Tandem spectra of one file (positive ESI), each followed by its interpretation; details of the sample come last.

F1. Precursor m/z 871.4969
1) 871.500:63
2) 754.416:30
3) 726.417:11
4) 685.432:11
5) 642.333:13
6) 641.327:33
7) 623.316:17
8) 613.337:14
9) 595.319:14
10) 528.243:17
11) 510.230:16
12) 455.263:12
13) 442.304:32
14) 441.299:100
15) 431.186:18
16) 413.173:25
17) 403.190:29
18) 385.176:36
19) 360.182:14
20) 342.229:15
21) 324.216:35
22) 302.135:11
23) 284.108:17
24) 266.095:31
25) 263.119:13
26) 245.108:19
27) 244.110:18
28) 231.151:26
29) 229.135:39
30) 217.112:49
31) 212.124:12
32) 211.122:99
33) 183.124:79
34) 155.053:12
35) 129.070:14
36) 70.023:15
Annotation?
No confident match or formula. Retention time: 3.5 min.

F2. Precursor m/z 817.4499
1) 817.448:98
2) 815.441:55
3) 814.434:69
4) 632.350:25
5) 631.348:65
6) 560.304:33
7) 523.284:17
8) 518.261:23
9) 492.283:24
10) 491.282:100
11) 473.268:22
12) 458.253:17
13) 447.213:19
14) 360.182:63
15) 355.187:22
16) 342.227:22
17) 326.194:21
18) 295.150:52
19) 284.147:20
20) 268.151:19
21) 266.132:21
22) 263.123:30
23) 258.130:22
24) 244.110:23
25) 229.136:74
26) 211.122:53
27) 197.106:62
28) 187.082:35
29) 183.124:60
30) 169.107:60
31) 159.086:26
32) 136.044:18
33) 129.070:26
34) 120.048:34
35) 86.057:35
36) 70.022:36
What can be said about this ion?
Unassigned. Retention time: 3.6 min.

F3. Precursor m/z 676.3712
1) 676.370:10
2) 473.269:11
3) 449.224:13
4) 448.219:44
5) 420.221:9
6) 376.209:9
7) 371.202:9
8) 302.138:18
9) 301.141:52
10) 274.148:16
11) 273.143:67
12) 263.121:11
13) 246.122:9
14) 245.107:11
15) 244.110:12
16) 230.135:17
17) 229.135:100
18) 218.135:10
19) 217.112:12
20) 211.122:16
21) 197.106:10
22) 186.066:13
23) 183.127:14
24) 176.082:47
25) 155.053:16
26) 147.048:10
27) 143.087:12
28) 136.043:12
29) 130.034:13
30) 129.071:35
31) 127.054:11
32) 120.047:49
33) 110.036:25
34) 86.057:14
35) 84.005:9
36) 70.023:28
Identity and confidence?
Low-mass fragments fit 127.054 C10H7+. Retention time: 3.8 min.

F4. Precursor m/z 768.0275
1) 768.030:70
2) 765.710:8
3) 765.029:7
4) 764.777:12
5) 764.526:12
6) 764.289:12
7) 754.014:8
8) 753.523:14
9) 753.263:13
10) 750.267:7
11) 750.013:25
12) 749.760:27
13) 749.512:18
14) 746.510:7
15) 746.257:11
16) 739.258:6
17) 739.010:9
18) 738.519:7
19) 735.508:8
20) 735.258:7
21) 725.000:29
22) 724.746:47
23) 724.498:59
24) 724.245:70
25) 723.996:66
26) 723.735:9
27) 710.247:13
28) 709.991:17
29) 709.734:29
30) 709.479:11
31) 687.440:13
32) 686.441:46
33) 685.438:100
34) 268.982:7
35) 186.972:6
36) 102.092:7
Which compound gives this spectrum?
Mass differences fit H2O to 750.013. Low-mass fragments fit 102.092 C5H12NO+. Retention time: 9.1 min.

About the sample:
Organism or sample type: Paenibacillus
MS platform: impact HD
Preparation in this study: Culture extracts by C18 SPE eluted with methanol; UltiMate 3000 UPLC, Kinetex C18 column (50x2.1 mm), Bruker maXis Impact Q-TOF, ESI positive mode.
Sample: material: bacterial culture extract; time: 96 h; medium: Nutrient Broth
Dataset: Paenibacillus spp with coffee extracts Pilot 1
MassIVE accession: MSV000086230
